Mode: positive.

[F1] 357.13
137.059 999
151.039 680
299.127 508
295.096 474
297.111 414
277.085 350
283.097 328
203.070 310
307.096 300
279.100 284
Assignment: Reads as calcium adduct ion (CaC11H27NO9+). RT 170 s.

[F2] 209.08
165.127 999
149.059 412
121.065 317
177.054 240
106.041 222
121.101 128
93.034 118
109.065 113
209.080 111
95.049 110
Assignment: Not annotated. RT 170 s.

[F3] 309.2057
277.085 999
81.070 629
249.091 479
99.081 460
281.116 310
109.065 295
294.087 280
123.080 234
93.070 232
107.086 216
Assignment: By mass alone: 107.086 C8H11+, 93.070 C7H9+, 81.070 C6H9+. RT 170 s.

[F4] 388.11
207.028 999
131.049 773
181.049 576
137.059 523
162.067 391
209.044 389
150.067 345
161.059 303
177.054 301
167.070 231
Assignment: Tentative composition C20H19O8+. What was isolated is the M+1 isotope of that ion. RT 171 s.

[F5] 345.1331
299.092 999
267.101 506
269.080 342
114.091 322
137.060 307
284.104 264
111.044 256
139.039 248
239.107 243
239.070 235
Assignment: Unknown. RT 171 s.

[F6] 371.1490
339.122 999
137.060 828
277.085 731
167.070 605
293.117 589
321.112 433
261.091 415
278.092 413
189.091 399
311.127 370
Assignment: Not annotated. RT 172 s.

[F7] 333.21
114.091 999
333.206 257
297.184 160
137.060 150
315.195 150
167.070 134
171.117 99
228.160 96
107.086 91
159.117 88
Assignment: By mass alone: 107.086 C8H11+. RT 172 s.

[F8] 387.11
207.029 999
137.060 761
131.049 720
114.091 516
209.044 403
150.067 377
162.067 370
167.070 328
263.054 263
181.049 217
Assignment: No confident match or formula. RT 173 s.

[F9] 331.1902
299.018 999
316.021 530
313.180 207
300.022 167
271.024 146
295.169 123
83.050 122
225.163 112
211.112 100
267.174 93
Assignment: Not annotated. RT 173 s.

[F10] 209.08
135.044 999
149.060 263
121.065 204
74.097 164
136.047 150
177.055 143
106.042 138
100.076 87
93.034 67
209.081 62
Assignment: By mass alone: 74.097 C4H12N+. RT 174 s.

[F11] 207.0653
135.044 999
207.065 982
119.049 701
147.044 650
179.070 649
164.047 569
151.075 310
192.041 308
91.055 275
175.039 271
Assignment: By mass alone: 91.055 C7H7+. Often a marker: 91.055 (benzyl or tropylium); isomers are possible. RT 174 s.

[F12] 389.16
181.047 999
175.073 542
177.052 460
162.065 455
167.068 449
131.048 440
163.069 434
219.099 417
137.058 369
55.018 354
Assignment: By mass alone: 55.018 C3H3O+. RT 176 s.

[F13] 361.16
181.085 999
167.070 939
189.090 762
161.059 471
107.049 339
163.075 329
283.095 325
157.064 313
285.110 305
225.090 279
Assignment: Reads as calcium adduct ion (CaC15H31NO4S+). RT 176 s.

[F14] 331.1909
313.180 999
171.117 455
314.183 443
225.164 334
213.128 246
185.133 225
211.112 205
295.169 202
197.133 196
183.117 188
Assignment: Unknown. RT 177 s.

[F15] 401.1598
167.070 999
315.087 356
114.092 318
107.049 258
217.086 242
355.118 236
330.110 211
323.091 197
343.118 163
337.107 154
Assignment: Not annotated. RT 178 s.

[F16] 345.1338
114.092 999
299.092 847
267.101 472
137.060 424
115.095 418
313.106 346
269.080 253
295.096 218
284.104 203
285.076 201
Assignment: No annotation. RT 178 s.

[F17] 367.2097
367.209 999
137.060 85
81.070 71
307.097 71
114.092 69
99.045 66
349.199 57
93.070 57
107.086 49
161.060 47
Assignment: By mass alone: 107.086 C8H11+, 93.070 C7H9+, 81.070 C6H9+. RT 178 s.

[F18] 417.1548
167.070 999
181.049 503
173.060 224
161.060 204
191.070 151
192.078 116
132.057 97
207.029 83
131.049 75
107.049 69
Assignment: No confident match or formula. RT 179 s.

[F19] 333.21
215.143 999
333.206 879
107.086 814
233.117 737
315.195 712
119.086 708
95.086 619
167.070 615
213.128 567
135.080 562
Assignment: Reads as calcium adduct ion (CaC16H36NOCl+). RT 179 s.

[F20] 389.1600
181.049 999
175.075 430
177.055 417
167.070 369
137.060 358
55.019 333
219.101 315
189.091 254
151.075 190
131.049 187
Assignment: By mass alone: 55.019 C3H3O+. RT 180 s.

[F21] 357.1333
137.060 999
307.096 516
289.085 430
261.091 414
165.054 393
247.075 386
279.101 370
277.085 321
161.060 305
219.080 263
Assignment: Not annotated. RT 181 s.

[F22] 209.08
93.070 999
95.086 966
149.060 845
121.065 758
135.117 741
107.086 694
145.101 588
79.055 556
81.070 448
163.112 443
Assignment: By mass alone: 107.086 C8H11+, 95.086 C7H11+, 93.070 C7H9+, 81.070 C6H9+, 79.055 C6H7+. RT 181 s.

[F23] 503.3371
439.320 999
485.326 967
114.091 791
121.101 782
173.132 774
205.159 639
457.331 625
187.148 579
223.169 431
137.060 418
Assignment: Unknown. RT 182 s.

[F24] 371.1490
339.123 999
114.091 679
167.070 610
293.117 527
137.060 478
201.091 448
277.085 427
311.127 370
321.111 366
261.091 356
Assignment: No confident match or formula. RT 182 s.

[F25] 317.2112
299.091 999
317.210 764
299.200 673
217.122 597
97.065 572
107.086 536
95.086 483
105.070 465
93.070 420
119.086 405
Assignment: By mass alone: 119.086 C9H11+, 107.086 C8H11+, 105.070 C8H9+, 95.086 C7H11+, 93.070 C7H9+. RT 183 s.

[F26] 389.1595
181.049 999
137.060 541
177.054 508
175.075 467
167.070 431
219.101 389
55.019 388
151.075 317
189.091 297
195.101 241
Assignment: By mass alone: 55.019 C3H3O+. RT 183 s.

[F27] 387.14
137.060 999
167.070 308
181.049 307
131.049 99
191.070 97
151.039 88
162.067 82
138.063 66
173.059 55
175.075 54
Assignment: Not annotated. RT 184 s.

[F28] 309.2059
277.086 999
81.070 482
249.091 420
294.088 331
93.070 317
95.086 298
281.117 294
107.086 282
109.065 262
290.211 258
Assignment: By mass alone: 107.086 C8H11+, 95.086 C7H11+, 93.070 C7H9+, 81.070 C6H9+. RT 184 s.

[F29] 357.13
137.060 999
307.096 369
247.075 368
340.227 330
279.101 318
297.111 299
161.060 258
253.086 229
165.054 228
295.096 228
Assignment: Not annotated. RT 184 s.

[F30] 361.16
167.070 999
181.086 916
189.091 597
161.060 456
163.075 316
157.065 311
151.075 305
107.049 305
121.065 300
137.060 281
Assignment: Reads as calcium adduct ion (CaC15H31NO4S+). RT 184 s.

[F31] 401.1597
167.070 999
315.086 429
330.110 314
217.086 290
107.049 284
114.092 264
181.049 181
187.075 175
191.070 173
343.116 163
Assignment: No annotation. RT 185 s.

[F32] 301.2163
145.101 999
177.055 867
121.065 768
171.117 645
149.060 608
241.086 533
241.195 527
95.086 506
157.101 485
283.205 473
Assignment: By mass alone: 95.086 C7H11+. RT 185 s.

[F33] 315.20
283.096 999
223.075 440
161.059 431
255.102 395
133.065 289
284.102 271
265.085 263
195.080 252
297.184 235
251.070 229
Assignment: Not annotated. RT 185 s.

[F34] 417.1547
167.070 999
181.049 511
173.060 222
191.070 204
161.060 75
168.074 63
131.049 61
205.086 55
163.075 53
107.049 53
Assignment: Unknown. RT 186 s.

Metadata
Sample origin: Euphorbiaceae
Acquired on: Q-Exactive Plus
Preparation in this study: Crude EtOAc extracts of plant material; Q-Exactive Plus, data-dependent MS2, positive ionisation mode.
Material: plant crude extract
Extract: ethyl acetate
Method: Q-Exactive Plus, ddMS2, positive mode
Setting: New Caledonia
Dataset: New Caledonian Euphorbiaceae part1
Tags: euphorbiaceae, new-caledonia
